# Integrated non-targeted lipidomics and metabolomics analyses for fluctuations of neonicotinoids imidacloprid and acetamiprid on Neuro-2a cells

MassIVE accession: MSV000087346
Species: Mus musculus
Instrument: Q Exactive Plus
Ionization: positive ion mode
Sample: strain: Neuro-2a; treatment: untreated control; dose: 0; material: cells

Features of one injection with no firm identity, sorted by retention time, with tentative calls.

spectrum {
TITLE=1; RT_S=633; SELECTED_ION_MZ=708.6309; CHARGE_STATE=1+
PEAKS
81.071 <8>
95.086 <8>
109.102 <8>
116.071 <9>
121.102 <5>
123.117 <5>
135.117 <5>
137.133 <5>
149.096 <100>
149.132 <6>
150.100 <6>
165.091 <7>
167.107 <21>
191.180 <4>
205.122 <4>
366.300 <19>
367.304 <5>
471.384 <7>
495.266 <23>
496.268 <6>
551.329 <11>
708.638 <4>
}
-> Small ions: 149.132 C11H17+, 149.096 C10H13O+, 137.133 C10H17+, 116.071 C5H10NO2+, 109.102 C8H13+, 95.086 C7H11+, 81.071 C6H9+. Formula candidates: C47H82NO3+, score 0.27. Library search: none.

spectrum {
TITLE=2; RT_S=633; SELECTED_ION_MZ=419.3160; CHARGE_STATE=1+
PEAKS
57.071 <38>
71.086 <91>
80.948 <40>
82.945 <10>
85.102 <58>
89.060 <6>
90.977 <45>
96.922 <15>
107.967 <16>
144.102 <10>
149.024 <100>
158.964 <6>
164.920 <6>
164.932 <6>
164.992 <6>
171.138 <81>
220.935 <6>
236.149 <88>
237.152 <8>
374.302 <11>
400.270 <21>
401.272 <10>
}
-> Small ions: 89.060 C4H9O2+, 85.102 C6H13+, 71.086 C5H11+. Formula: undetermined. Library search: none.

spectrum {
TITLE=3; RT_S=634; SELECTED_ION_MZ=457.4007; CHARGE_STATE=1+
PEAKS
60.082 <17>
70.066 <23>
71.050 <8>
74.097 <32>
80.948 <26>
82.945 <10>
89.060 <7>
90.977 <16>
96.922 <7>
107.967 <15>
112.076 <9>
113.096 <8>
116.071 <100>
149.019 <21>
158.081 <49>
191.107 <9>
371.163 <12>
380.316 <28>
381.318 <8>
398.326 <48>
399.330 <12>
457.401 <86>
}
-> Small ions: 158.081 C7H12NO3+, 116.071 C5H10NO2+, 113.096 C7H13O+, 112.076 C6H10NO+, 89.060 C4H9O2+, 74.097 C4H12N+, 71.050 C4H7O+, 70.066 C4H8N+. Possible markers: 70.066 (proline immonium). Formula candidates: C26H53N2O4+, score 0.20. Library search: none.

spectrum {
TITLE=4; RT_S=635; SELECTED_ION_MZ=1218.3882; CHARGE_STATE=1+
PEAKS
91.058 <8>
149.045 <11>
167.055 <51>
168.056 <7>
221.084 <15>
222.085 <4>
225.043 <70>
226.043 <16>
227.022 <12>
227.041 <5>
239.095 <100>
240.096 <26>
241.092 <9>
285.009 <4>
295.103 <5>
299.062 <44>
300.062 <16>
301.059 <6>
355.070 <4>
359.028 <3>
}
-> Likely siloxane background ion.

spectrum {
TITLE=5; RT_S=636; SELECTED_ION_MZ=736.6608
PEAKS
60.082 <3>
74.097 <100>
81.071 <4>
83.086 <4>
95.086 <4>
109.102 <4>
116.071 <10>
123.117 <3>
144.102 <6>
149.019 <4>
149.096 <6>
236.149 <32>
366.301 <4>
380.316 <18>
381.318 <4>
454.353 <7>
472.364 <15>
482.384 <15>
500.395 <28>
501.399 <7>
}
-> Small ions: 149.096 C10H13O+, 116.071 C5H10NO2+, 74.097 C4H12N+. Formula: undetermined. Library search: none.

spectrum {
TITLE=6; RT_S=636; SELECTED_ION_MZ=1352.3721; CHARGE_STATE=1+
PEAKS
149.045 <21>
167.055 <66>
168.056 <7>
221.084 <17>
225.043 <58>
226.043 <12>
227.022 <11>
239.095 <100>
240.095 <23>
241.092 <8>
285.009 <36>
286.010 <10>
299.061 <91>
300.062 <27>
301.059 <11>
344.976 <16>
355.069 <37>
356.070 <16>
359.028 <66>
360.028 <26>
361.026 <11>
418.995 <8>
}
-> Likely siloxane background ion.

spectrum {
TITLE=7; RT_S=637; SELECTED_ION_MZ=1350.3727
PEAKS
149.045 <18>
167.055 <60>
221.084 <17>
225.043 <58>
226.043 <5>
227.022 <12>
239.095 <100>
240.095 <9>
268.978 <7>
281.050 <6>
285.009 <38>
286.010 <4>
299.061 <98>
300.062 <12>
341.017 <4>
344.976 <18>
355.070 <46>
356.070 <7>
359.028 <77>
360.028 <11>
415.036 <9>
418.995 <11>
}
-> Likely siloxane background ion.

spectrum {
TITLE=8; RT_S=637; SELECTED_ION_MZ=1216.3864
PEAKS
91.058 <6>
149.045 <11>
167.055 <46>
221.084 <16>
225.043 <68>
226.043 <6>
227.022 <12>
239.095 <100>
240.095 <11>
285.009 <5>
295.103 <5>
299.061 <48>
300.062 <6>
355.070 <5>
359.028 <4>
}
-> Likely siloxane background ion.

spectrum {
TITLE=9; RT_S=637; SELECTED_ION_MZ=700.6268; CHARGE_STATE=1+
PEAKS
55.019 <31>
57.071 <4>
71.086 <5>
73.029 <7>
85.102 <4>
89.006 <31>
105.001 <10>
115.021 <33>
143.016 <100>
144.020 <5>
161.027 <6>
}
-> Small ions: 73.029 C3H5O2+, 71.086 C5H11+. Formula: undetermined. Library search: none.

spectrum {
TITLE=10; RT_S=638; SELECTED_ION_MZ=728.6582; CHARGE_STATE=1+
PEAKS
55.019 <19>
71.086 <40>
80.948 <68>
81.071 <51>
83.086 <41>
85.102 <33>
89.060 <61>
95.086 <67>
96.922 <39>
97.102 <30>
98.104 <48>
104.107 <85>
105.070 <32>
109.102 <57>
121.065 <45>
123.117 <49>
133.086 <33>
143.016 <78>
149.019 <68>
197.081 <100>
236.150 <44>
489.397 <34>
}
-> Small ions: 121.065 C8H9O+, 109.102 C8H13+, 105.070 C8H9+, 104.107 C5H14NO+, 97.102 C7H13+, 95.086 C7H11+, 89.060 C4H9O2+, 85.102 C6H13+, 83.086 C6H11+, 81.071 C6H9+, 71.086 C5H11+. Possible markers: 104.107 (choline), 89.060 (polyethylene glycol unit). Formula: undetermined. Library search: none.

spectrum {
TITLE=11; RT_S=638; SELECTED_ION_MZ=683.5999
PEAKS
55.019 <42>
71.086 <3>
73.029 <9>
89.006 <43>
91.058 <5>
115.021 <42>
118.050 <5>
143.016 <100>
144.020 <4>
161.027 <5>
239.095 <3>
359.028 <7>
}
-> Small ions: 118.050 C4H8NO3+, 73.029 C3H5O2+. Formula candidates: C42H83O4S+, score 0.09. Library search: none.

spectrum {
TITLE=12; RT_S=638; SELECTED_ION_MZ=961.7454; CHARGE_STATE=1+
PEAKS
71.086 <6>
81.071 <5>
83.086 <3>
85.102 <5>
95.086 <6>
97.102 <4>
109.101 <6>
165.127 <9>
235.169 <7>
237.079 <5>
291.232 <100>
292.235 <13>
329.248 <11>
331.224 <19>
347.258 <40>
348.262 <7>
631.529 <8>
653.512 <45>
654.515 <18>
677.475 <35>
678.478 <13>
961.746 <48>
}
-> Small ions: 109.101 C8H13+, 95.086 C7H11+, 81.071 C6H9+, 71.086 C5H11+. Formula: undetermined. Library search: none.

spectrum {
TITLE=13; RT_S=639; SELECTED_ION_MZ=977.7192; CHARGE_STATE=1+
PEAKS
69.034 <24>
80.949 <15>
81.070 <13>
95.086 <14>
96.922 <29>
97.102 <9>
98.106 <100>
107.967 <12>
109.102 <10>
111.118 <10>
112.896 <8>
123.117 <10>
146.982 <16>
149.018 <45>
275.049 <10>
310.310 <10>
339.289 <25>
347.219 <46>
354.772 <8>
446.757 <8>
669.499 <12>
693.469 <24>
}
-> Small ions: 109.102 C8H13+, 97.102 C7H13+, 95.086 C7H11+, 81.070 C6H9+, 69.034 C4H5O+. Formula: undetermined. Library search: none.

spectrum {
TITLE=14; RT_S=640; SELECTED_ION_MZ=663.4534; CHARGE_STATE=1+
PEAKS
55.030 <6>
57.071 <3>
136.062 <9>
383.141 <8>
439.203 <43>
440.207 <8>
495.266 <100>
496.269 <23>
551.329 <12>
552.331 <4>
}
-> [M+H]+ of C42H63O4P, probably Tris(2,4-di-tert-butylphenyl)phosphate, CC(C)(C)c1ccc(OP(=O)(Oc2ccc(C(C)(C)C)cc2C(C)(C)C)Oc2ccc(C(C)(C)C)cc2C(C)(C)C)c(C(C)(C)C)c1. Likely class: Organic phosphoric acids and derivatives.
Candidates for C42H63O4P [M+H]+, with the chance of each: 81% Tris(2,4-di-tert-butylphenyl)phosphate, CC(C)(C)c1ccc(OP(=O)(Oc2ccc(C(C)(C)C)cc2C(C)(C)C)Oc2ccc(C(C)(C)C)cc2C(C)(C)C)c(C(C)(C)C)c1; 19% not listed
Peak formulas, by exact mass: 551.329 C34H48O4P+; 495.266 C30H40O4P+; 439.203 C26H32O4P+; 383.141 C22H24O4P+

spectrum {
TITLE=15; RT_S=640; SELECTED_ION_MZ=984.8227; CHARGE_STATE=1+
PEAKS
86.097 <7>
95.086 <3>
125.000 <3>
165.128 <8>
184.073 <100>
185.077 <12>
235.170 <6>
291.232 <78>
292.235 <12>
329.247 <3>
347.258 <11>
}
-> Small ions: 165.128 C11H17O+, 86.097 C5H12N+. Formula: undetermined. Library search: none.

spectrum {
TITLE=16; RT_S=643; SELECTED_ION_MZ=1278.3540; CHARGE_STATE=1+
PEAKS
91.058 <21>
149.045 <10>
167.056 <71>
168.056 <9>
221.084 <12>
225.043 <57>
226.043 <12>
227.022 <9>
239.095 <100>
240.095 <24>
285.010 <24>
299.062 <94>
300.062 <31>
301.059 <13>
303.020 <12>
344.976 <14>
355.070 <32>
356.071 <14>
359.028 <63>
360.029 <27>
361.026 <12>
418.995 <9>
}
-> Likely siloxane background ion.

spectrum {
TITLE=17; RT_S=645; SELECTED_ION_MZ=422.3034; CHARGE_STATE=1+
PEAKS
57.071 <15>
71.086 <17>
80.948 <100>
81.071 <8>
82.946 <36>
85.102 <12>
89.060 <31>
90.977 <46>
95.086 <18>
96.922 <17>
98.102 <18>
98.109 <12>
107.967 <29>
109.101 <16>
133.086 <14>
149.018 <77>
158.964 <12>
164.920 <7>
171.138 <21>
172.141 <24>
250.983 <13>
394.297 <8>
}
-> Small ions: 171.138 C10H19O2+, 133.086 C6H13O3+, 109.101 C8H13+, 95.086 C7H11+, 89.060 C4H9O2+, 85.102 C6H13+, 81.071 C6H9+, 71.086 C5H11+. Possible markers: 89.060 (polyethylene glycol unit). Formula: undetermined. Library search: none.

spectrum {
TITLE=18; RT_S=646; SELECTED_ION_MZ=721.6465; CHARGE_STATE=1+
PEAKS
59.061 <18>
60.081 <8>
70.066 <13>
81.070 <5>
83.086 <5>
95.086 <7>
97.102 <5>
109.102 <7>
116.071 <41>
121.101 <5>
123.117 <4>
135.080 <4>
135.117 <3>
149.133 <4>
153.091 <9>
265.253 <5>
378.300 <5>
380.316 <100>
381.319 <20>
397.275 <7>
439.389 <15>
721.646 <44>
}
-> Small ions: 116.071 C5H10NO2+, 109.102 C8H13+, 95.086 C7H11+, 81.070 C6H9+, 70.066 C4H8N+, 60.081 C3H10N+. Formula candidates: C44H85N2O5+, score 0.13. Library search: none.

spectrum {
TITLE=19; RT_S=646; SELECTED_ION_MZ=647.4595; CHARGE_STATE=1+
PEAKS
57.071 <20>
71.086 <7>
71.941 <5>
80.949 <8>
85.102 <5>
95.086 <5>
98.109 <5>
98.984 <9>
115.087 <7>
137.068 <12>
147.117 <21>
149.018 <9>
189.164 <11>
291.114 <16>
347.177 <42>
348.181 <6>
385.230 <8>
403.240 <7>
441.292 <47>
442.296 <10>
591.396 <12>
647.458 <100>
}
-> Tentatively Irgafos 168, CC(C)(C)c1ccc(OP(Oc2ccc(C(C)(C)C)cc2C(C)(C)C)Oc2ccc(C(C)(C)C)cc2C(C)(C)C)c(C(C)(C)C)c1 or a related isomer (C42H63O3P, [M+H]+). Likely class: Benzene and substituted derivatives.
Candidates for C42H63O3P [M+H]+, with the chance of each: 45% Irgafos 168, CC(C)(C)c1ccc(OP(Oc2ccc(C(C)(C)C)cc2C(C)(C)C)Oc2ccc(C(C)(C)C)cc2C(C)(C)C)c(C(C)(C)C)c1; 3% tris(2,6-ditert-butylphenyl) phosphite, CC(C)(C)c1cccc(C(C)(C)C)c1OP(Oc1c(C(C)(C)C)cccc1C(C)(C)C)Oc1c(C(C)(C)C)cccc1C(C)(C)C; 52% not listed
Peak formulas, by exact mass: 647.458 precursor; 591.396 C38H56O3P+ loss of C4H8; 403.240 C24H36O3P+; 347.177 C20H28O3P+; 189.164 C14H21+; 147.117 C11H15+; 95.086 C7H11+; 85.102 C6H13+; 71.086 C5H11+; 57.071 C4H9+

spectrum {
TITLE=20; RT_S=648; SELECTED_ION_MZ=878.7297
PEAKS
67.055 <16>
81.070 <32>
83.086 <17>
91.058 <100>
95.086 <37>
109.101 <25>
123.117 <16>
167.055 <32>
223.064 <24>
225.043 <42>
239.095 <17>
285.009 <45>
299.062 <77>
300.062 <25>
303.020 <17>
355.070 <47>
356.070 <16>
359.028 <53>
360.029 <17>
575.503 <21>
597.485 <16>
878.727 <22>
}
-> Small ions: 109.101 C8H13+, 95.086 C7H11+, 83.086 C6H11+, 81.070 C6H9+, 67.055 C5H7+. Formula: undetermined. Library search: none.

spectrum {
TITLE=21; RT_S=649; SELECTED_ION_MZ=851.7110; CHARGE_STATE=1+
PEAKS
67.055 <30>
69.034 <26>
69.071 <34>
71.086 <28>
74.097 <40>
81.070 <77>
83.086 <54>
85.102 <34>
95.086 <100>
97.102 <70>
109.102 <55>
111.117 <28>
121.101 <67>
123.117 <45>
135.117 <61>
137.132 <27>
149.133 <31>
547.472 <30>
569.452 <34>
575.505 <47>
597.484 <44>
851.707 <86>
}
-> Small ions: 149.133 C11H17+, 137.132 C10H17+, 135.117 C10H15+, 111.117 C8H15+, 109.102 C8H13+, 97.102 C7H13+, 95.086 C7H11+, 85.102 C6H13+, 83.086 C6H11+, 81.070 C6H9+, 74.097 C4H12N+, 71.086 C5H11+, 69.071 C5H9+, 69.034 C4H5O+, 67.055 C5H7+. Formula: undetermined. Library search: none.

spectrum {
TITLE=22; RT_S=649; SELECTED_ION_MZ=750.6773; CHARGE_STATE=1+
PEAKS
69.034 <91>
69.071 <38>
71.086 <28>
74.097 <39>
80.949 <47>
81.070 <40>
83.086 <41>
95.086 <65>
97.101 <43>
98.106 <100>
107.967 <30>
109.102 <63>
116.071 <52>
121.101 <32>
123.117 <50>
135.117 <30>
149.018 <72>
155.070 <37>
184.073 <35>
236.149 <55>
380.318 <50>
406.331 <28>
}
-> Small ions: 116.071 C5H10NO2+, 109.102 C8H13+, 97.101 C7H13+, 95.086 C7H11+, 83.086 C6H11+, 81.070 C6H9+, 74.097 C4H12N+, 71.086 C5H11+, 69.071 C5H9+, 69.034 C4H5O+. Formula: undetermined. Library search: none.
